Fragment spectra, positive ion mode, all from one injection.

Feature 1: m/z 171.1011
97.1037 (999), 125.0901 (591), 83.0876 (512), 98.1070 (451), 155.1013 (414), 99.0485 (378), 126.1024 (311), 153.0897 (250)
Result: Ion formula C9H15O3+; adduct and structure open. A better scan would help confirm this. Much of the strong signal is not assigned to this ion. Retention 3.1 min.

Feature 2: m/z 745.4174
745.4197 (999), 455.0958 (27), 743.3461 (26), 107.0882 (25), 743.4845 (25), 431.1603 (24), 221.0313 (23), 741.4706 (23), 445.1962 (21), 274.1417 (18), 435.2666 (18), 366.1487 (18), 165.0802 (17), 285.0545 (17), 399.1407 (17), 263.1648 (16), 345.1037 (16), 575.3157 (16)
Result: Ion formula probably C32H66NaO17+. This ion alone may not settle the call. Retention 3.2 min.

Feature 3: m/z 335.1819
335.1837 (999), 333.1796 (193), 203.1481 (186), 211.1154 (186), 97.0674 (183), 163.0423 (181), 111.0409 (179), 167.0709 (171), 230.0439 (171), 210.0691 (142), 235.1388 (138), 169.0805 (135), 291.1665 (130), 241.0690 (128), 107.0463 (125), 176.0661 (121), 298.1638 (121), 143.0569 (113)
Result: Ion formula probably C19H27O5+. A better scan would help confirm this. Much of the strong signal is not assigned to this ion. Retention 3.5 min.

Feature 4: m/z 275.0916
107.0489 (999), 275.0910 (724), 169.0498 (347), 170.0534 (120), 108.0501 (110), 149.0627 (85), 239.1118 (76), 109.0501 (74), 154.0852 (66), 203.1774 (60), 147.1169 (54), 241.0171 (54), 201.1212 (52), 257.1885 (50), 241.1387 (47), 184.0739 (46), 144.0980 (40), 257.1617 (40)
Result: Tentatively phloretin, O=C(CCc1ccc(O)cc1)c1c(O)cc(O)cc1O (C15H14O5, [M+H]+). A better scan would help confirm this. Confidence 0.65. Retention 3.2 min.
Possible structures for C15H14O5 [M+H]+ (probability): phloretin, O=C(CCc1ccc(O)cc1)c1c(O)cc(O)cc1O, p=65%; 3-(4-hydroxyphenyl)-1-(2,3,4-trihydroxyphenyl)propan-1-one, O=C(CCc1ccc(O)cc1)c1ccc(O)c(O)c1O, p=3%; not listed, p=32%
Assigned peaks: m/z 275.0910 precursor; m/z 169.0498 C8H9O4+; m/z 109.0501 C3H9O4+; m/z 107.0489 C7H7O+

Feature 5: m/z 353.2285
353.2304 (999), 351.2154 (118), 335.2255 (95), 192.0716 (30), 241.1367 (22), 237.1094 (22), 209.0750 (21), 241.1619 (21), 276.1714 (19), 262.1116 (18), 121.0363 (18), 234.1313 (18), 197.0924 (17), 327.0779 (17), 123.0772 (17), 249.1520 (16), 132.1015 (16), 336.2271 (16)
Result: Ion formula probably C20H33O5+. A better scan would help confirm this. Retention 3.3 min.

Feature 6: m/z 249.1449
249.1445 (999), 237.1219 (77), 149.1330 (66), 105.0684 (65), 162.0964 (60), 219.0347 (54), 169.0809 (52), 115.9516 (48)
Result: Ion formula probably C13H22NaO3+. A better scan would help confirm this. Retention 3.5 min.

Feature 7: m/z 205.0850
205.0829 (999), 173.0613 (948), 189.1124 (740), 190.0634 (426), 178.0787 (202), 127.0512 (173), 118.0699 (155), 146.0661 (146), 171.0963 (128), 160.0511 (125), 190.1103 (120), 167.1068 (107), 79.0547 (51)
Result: Losses from the precursor: H2S to 171.0963. Low-mass fragments fit 79.0547 C6H7+. Retention 3.1 min.

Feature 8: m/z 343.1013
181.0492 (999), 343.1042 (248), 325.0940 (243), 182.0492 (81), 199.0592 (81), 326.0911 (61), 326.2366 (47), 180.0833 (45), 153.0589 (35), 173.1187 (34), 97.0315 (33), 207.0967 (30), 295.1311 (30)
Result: C15H19O9+; most likely C15H18O9 as [M+H]+. No structure assigned. A better scan would help confirm this. Confidence 0.74. Retention 3.3 min.
Assigned peaks: m/z 343.1042 precursor; m/z 325.0940 C15H17O8+ loss of H2O; m/z 199.0592 C9H11O5+; m/z 181.0492 C9H9O4+

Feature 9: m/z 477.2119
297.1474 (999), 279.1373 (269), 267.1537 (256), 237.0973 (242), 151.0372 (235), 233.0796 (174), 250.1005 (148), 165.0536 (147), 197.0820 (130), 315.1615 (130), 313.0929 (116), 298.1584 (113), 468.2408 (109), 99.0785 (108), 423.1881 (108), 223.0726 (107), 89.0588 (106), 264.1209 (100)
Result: Ion formula probably C25H33O9+. Confidence 0.60. Retention 3.3 min.
Assigned peaks: m/z 313.0929 C14H17O8+; m/z 297.1474 C19H21O3+; m/z 279.1373 C19H19O2+; m/z 237.0973 C9H17O7+; m/z 233.0796 C13H13O4+; m/z 197.0820 C10H13O4+; m/z 165.0536 C9H9O3+; m/z 89.0588 C4H9O2+

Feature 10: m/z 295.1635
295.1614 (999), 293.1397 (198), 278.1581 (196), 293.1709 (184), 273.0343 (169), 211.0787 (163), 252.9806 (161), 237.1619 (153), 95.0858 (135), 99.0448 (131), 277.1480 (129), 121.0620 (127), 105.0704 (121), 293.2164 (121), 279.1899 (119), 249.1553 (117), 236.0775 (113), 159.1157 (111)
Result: Low-mass fragments fit 105.0704 C8H9+, 99.0448 C5H7O2+, 95.0858 C7H11+. Retention 3.4 min.

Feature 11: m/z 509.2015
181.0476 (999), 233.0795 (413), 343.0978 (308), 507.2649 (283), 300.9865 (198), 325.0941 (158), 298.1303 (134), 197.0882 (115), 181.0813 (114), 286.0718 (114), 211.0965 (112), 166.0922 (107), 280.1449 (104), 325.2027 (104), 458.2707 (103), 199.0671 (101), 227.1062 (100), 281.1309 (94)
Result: Ion formula probably C25H33O11+. Much of the strong signal is not assigned to this ion. Retention 3.3 min.

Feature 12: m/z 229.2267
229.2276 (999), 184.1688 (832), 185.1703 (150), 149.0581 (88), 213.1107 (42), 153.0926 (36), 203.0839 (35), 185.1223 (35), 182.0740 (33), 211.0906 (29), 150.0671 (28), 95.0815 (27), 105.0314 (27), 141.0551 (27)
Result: C13H29N2O+; most likely C13H28N2O as [M+H]+. No structure assigned. Class: Fatty Acyls. A better scan would help confirm this. Confidence 0.85. Retention 3.2 min.
Possible structures for C13H28N2O [M+H]+ (probability): N-[3-(dimethylamino)propyl]octanamide, CCCCCCCC(=O)NCCCN(C)C, p=25%; N-[2-(dimethylamino)ethyl]nonanamide, CCCCCCCCC(=O)NCCN(C)C, p=20%; not listed, p=55%
Assigned peaks: m/z 229.2276 precursor; m/z 184.1688 C11H22NO+ loss of C2H7N

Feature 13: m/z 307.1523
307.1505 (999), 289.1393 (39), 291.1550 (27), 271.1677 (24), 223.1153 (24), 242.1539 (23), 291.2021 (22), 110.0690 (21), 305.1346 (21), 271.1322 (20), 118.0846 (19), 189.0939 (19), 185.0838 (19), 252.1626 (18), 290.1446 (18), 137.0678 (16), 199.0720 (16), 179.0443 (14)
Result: Ion formula probably C15H24NaO5+. A better scan would help confirm this. Retention 3.1 min.

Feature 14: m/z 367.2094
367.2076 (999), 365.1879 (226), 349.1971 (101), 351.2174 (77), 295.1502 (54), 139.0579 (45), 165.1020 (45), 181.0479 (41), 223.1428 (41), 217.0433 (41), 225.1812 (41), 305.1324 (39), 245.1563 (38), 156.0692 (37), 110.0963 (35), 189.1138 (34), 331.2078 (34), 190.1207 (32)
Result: Ion formula probably C18H32NaO6+. A better scan would help confirm this. Retention 3.2 min.

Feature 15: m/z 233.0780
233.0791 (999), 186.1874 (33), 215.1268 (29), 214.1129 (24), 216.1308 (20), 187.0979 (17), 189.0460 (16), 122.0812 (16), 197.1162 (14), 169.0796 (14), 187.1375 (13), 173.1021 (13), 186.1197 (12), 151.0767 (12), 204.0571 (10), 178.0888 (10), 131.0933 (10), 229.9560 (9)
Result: Ion formula C11H14NaO4+; adduct and structure open. A better scan would help confirm this. Retention 3.3 min.

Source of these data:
Species: Homo sapiens
Instrument: maXis
Preparation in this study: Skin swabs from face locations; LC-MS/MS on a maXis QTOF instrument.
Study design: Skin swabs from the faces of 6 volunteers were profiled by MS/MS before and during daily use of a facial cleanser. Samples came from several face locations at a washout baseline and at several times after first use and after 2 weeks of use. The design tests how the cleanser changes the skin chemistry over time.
Run details: time: end of washout, week 4; material: facial skin swab; treatment: no cleanser (washout, water only)
Study: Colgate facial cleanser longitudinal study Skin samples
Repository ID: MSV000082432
